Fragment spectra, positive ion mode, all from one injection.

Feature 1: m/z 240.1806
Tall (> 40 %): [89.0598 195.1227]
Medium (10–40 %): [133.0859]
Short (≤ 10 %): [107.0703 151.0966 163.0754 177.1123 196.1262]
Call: Likely 3,6,9,12-Tetraoxatetradecan-1-ol, CCOCCOCCOCCOCCO (C10H22O5, [M+NH4]+). Class: Organooxygen compounds. Elutes at 34 s.
Peaks: 89.0598: C4H9O2+; 107.0703: C4H11O3+; 151.0966: C6H15O4+ (C4H11NO lost); 177.1123: C8H17O4+ (C2H9NO lost); 195.1227: C8H19O5+ (C2H7N lost)
Chance of each structure for C10H22O5 [M+NH4]+: 0.73 3,6,9,12-Tetraoxatetradecan-1-ol, CCOCCOCCOCCOCCO; 0.27 something else

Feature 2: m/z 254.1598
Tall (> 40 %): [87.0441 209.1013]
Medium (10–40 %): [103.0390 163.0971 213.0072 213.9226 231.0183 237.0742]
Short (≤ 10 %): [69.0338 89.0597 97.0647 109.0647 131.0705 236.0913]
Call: Ion C10H24NO6+, likely [M+NH4]+ of C10H20O6; structure open. Elutes at 34 s.
Peaks: 69.0338: C4H5O+; 87.0441: C4H7O2+; 89.0597: C4H9O2+; 97.0647: C6H9O+; 103.0390: C4H7O3+; 109.0647: C7H9O+; 131.0705: C6H11O3+; 163.0971: C7H15O4+ (C3H9NO2 lost); 209.1013: C8H17O6+ (C2H7N lost)

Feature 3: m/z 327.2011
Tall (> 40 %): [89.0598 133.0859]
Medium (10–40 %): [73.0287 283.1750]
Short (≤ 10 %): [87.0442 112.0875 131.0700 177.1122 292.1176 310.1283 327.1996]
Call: Tentatively heptaethylene glycol, OCCOCCOCCOCCOCCOCCOCCO (C14H30O8, [M+H]+). Class: Organooxygen compounds. Elutes at 35 s.
Peaks: 73.0287: C3H5O2+; 87.0442: C4H7O2+; 89.0598: C4H9O2+; 133.0859: C6H13O3+; 177.1122: C8H17O4+; 283.1750: C12H27O7+ (C2H4O lost); 327.1996: C14H31O8+ (precursor)
Chance of each structure for C14H30O8 [M+H]+: 0.58 heptaethylene glycol, OCCOCCOCCOCCOCCOCCOCCO; 0.42 something else

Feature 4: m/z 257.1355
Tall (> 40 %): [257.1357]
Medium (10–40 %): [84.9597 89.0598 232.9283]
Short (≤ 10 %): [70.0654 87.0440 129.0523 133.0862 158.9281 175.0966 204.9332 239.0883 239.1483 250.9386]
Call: Low-mass fragments fit 133.0862 C6H13O3+, 89.0598 C4H9O2+, 87.0440 C4H7O2+. Formula: undetermined. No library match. Elutes at 36 s.

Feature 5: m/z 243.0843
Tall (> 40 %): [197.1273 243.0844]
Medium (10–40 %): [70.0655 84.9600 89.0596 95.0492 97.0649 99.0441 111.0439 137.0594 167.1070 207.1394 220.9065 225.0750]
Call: Mass differences fit H2O to 225.0750. Low-mass fragments fit 89.0596 C4H9O2+, 70.0655 C4H8N+. Formula: undetermined. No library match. Elutes at 36 s.

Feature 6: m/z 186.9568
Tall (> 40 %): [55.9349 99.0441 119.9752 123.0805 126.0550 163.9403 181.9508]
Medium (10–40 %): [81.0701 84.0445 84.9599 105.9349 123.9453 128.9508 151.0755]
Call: Reads as inorganic or metal-containing ion. Elutes at 36 s.

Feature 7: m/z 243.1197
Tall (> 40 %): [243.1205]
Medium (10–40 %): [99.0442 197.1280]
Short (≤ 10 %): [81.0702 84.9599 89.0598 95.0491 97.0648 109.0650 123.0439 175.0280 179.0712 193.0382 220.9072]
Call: Low-mass fragments fit 89.0598 C4H9O2+, 81.0702 C6H9+. Formula: undetermined. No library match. Elutes at 37 s.

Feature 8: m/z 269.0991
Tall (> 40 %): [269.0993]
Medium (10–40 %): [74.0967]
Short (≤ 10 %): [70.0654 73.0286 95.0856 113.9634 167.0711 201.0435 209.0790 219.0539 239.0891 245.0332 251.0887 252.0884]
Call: Best ion formula, uncertain: C11H18NaO6+. A better scan would help confirm this. Elutes at 38 s.

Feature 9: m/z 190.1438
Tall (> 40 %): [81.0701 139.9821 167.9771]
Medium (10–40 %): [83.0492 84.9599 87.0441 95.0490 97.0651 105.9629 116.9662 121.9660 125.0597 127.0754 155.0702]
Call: Ion C9H20NO3+, likely [M+NH4]+ of C9H16O3; structure open. Some main peaks are unassigned, so the spectrum may be mixed. Elutes at 38 s.

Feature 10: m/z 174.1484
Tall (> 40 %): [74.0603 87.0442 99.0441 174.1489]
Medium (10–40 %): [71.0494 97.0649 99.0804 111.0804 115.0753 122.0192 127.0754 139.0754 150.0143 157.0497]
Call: Tentatively CC1(C)CC(O)CC(C)(C)N1O (C9H19NO2, [M+H]+). Elutes at 38 s.
Peaks: 71.0494: C4H7O+; 74.0603: C3H8NO+; 87.0442: C4H7O2+ (C5H13N lost); 97.0649: C6H9O+ (C3H11NO lost); 99.0804: C6H11O+ (C3H9NO lost); 111.0804: C7H11O+ (C2H9NO lost); 115.0753: C6H11O2+ (C3H9N lost); 174.1489: C9H20NO2+ (precursor)
Chance of each structure for C9H19NO2 [M+H]+: 0.55 CC1(C)CC(O)CC(C)(C)N1O; 0.03 3,3,7,7-tetramethyloxazepan-5-ol, CC1(C)CC(O)CC(C)(C)ON1; 0.42 something else

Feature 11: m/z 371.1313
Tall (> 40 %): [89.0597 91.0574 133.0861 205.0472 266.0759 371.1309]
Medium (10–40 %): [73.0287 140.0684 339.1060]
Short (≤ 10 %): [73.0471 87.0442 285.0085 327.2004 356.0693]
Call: Mass differences fit CH4O to 339.1060. Low-mass fragments fit 133.0861 C6H13O3+, 89.0597 C4H9O2+, 87.0442 C4H7O2+, 73.0287 C3H5O2+. Formula: undetermined. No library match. Elutes at 39 s.

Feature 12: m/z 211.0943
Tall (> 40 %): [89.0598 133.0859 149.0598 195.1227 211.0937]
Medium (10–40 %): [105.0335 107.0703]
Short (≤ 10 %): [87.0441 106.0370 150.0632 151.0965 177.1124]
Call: Ion C9H16NaO4+, likely [M+Na]+ of C9H16O4; structure open. This ion alone may not settle the call. Elutes at 39 s.
Peaks: 87.0441: C4H7O2+; 89.0598: C4H9O2+; 105.0335: C7H5O+; 107.0703: C4H11O3+; 133.0859: C6H13O3+ (C3H3NaO lost); 151.0965: C6H15O4+ (C3HNa lost); 211.0937: C9H16NaO4+ (precursor)

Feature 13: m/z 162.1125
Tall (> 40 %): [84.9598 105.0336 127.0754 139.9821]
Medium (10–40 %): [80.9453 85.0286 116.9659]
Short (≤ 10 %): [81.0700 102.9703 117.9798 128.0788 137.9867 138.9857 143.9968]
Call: Ion C7H16NO3+, likely [M+NH4]+ of C7H12O3; structure open. Some main peaks are unassigned, so the spectrum may be mixed. Elutes at 39 s.

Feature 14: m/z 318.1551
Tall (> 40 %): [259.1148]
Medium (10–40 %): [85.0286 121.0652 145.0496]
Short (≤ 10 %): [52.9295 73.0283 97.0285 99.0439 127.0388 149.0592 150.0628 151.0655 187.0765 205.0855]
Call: Ion formula C14H24NO7+; adduct and structure open. Elutes at 39 s.

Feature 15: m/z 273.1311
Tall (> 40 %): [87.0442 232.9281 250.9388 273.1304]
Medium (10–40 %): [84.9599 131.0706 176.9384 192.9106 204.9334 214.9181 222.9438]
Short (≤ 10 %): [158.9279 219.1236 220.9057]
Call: Best ion formula, uncertain: C11H22NaO6+. Some main peaks are unassigned, so the spectrum may be mixed. Elutes at 42 s.

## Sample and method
Organism or sample type: Homo sapiens
MS platform: Q Exactive
Sample: extract: ethanol-water (9:1); material: oral cavity swab; time: day 0; method: C18 reverse phase, positive ESI, Q Exactive
MassIVE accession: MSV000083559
